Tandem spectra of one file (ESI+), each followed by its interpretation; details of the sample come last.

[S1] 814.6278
184.0718 999
811.5972 184
810.5902 181
207.9958 177
628.5357 176 C37H75NO4P+
757.5117 137
812.5921 105
146.9832 99 C4H4O4P+
752.5255 90
627.5256 73
812.5330 68
753.5320 51
755.5018 46
752.5754 43
ID: Ion C46H89NO8P+, likely [M+H]+ of C46H88NO8P; structure open. Likely class: Glycerophospholipids. A better scan would help confirm this. Confidence 0.90. Observed at 764 s.

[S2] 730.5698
184.0717 999
337.2735 390 C21H37O3+
339.2904 245 C24H37N+•
340.2911 212
392.2866 142
591.5721 135
338.2734 98
307.2988 96 C21H39O+
363.2814 91
185.0790 84 C9H13O4+
684.5076 84
589.5324 75
669.4746 73
728.5596 58
ID: Best ion formula, uncertain: C41H81NO7P+. Observed at 777 s.

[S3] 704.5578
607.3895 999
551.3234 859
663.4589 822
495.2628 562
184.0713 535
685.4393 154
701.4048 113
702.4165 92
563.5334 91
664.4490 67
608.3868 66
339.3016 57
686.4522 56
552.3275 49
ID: Best ion formula, uncertain: C39H79NO7P+. A better scan would help confirm this. Much of the strong signal is not assigned to this ion. Observed at 784 s.

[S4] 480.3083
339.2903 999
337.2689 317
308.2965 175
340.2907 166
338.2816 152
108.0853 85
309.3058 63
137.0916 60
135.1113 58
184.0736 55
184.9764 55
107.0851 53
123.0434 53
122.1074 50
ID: Ion formula C23H47NO7P+; adduct and structure open. A better scan would help confirm this. Observed at 792 s.

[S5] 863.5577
603.5346 999 C39H71O4+
605.5465 460 C39H73O4+
604.5306 376
602.5193 194
601.5176 192 C39H69O4+
184.0745 132
337.2792 86
263.2360 85 C18H31O+
808.5888 83
861.5417 80
794.4950 75
265.2502 73 C18H33O+
700.8000 73
807.5581 69
ID: Best ion formula, uncertain: C45H84O13P+. Confidence 0.58. Observed at 797 s.

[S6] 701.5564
184.0725 999
337.2740 128
563.5421 107
339.2880 74 C21H39O3+
564.5353 49
364.2753 41
146.9801 37
185.0735 37
313.2740 36
279.2651 34
338.2729 33
499.3350 32
97.1010 29
340.2993 29
ID: Ion C39H78N2O6P+, likely [M+H]+ of C39H77N2O6P; structure open. Confidence 0.85. Observed at 799 s.

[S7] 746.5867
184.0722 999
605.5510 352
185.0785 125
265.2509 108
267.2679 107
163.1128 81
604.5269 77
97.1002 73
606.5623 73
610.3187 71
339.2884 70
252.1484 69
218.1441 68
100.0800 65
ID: Low-mass fragments fit 97.1002 C7H13+. Observed at 813 s.

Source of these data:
Species: Homo sapiens
Mass spectrometer: maXis
Sample: extract: ethyl acetate and methanol; method: Bruker maXis Impact II, C18 reversed-phase LC-MS/MS; clinical group: cystic fibrosis; material: sputum
Dataset: Longitudinal CF Sputum Samples
